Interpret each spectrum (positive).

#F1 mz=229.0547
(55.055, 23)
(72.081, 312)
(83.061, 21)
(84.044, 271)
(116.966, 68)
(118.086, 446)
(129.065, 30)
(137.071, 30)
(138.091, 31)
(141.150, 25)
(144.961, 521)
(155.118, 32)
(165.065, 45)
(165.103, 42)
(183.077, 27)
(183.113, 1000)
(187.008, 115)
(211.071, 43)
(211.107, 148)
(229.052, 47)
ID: Precursor loses C3H6 to 187.008. No confident formula. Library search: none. Eluted at 5.6 min.

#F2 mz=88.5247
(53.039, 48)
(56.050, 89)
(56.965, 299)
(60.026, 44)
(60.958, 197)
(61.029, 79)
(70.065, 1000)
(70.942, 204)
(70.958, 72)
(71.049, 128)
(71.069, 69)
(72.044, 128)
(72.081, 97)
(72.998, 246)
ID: No confident formula. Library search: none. Eluted at 5.6 min.

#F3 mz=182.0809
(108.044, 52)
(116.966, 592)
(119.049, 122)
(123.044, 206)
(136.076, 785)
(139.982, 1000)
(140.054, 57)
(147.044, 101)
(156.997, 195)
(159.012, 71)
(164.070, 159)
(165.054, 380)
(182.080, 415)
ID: Precursor loses NH3 to 165.054, H2O to 164.070, H2O + NH3 to 147.044, CH2O2 to 136.076. By mass alone: 136.076 C8H10NO+, 123.044 C7H7O2+, 108.044 C6H6NO+. No confident formula. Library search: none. Eluted at 5.3 min.

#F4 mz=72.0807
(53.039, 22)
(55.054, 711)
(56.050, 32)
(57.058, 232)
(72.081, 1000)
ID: Ion formula C4H10N+; adduct and structure open. Confidence 1.00. Eluted at 5.5 min.
Peak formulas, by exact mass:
55.054 = C4H7+ (loss of NH3)
56.050 = C3H6N+ (loss of CH4)
72.081 = precursor

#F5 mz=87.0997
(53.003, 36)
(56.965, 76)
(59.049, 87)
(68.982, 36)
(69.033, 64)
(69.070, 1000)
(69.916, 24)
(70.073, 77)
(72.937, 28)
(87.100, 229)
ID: Ion formula probably C5H12N+. What was isolated is the M+1 isotope of that ion. Confidence 0.79. Eluted at 5.5 min.

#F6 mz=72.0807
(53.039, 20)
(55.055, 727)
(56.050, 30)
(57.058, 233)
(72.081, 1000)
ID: Ion formula C4H10N+; adduct and structure open. Confidence 1.00. Eluted at 5.6 min.
Peak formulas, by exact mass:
55.055 = C4H7+ (loss of NH3)
56.050 = C3H6N+ (loss of CH4)
72.081 = precursor

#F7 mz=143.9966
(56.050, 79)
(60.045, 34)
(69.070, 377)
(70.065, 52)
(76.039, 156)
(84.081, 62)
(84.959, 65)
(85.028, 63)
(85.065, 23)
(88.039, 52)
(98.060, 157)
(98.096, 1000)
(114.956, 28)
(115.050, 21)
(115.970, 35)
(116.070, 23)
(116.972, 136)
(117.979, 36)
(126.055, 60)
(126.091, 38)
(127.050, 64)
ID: No confident formula. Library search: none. Eluted at 5.4 min.

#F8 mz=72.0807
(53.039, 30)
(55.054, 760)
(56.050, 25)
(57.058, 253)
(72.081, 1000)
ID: Ion C4H10N+, likely [M+H]+ of C4H9N; structure open. Confidence 0.92. Eluted at 5.4 min.
Peak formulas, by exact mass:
55.054 = C4H7+ (loss of NH3)
72.081 = precursor
Ranked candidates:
19% Pyrrolidine, C1CCNC1 as [M+H]+
5% 1-amino-2-methylpropan-2-ol, CC(C)(O)CN as [M+H-H2O]+
76% other

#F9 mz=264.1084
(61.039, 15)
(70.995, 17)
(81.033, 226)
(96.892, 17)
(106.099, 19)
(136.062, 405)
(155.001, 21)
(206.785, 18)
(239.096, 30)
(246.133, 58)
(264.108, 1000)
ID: Ion C11H14N5O3+, likely [M+H]+ of C11H13N5O3; structure open. Confidence 0.76. Eluted at 5.6 min.
Peak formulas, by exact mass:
81.033 = C5H5O+
136.062 = C5H6N5+
264.108 = precursor
Ranked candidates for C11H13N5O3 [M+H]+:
44% Neplanocin A, Nc1ncnc2c1ncn2C1C=C(CO)C(O)C1O
56% other

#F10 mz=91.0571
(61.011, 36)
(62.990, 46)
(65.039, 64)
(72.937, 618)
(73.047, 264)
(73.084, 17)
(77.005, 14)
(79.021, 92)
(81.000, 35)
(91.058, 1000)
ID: Precursor loses H2O to 73.047. No confident formula. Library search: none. Eluted at 5.6 min.

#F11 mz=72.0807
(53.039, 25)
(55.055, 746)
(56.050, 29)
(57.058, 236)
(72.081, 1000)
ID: Ion formula C4H10N+; adduct and structure open. Confidence 1.00. Eluted at 5.3 min.
Peak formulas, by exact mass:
55.055 = C4H7+ (loss of NH3)
72.081 = precursor

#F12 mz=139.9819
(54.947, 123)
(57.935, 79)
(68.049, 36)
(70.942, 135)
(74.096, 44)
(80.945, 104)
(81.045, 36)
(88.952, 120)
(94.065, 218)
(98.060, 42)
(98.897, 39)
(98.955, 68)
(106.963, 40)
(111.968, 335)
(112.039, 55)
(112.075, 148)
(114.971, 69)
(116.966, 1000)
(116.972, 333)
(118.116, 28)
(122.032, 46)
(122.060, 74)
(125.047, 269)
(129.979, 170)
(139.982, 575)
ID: Reads as inorganic or metal-containing ion. Confidence 0.80. Eluted at 5.6 min.

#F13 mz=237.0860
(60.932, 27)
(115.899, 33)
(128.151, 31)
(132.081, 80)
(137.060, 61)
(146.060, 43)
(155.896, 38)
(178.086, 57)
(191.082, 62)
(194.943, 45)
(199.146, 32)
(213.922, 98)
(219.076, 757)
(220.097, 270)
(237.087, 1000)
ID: Ion formula C11H13N2O4+; adduct and structure open. This scan alone may not settle the call. Confidence 0.96. Eluted at 5.4 min.
Peak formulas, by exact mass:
132.081 = C9H10N+
137.060 = C8H9O2+
146.060 = C9H8NO+ (loss of C2H5NO3)
178.086 = C10H12NO2+ (loss of CHNO2)
191.082 = C10H11N2O2+ (loss of CH2O2)
219.076 = C11H11N2O3+ (loss of H2O)
237.087 = precursor
Ranked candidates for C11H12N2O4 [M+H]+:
31% 3-(3-hydroxy-2-oxo-2,3-dihydro-1H-indol-3-yl)-alanine, NC(CC1(O)C(=O)Nc2ccccc21)C(=O)O
5% O=C(O)C(Cc1c[nH]c2ccc(O)cc12)NO
4% Formylkynurenine, NC(CC(=O)c1ccccc1NC=O)C(=O)O
60% other

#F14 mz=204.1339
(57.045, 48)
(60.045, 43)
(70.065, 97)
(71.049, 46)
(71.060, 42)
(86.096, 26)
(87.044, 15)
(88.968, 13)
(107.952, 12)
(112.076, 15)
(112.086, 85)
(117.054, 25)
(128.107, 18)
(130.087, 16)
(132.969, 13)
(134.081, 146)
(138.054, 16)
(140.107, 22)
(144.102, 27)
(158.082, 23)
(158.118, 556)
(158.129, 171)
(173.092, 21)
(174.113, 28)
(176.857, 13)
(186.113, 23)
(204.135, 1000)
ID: Ion C8H18N3O3+, likely [M+H]+ of C8H17N3O3; structure open. Eluted at 5.7 min.

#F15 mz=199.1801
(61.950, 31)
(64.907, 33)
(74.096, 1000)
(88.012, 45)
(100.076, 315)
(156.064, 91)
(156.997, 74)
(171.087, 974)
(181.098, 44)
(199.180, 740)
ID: Ion C11H23N2O+, likely [M+H]+ of C11H22N2O; structure open. This scan alone may not settle the call. Confidence 0.89. Eluted at 5.5 min.
Peak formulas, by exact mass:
74.096 = C4H12N+
100.076 = C5H10NO+ (loss of C6H13N)
199.180 = precursor
Ranked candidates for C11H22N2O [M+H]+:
18% 3-cyclohexyl-1,1-diethylurea, CCN(CC)C(=O)NC1CCCCC1
82% other

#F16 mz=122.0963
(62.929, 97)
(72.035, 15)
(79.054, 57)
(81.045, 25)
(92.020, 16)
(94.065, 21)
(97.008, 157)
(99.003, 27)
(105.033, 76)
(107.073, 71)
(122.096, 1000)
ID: Ion C8H12N+, likely [M+H]+ of C8H11N; structure open. Eluted at 5.6 min.

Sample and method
Species: Homo sapiens
Preparation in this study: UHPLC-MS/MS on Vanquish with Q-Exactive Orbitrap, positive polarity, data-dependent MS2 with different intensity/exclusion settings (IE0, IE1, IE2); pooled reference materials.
Sample: treatment: vegan diet; method: LC-MS/MS positive, data-dependent MS2 setting IE2; material: stool; extract: wet
Data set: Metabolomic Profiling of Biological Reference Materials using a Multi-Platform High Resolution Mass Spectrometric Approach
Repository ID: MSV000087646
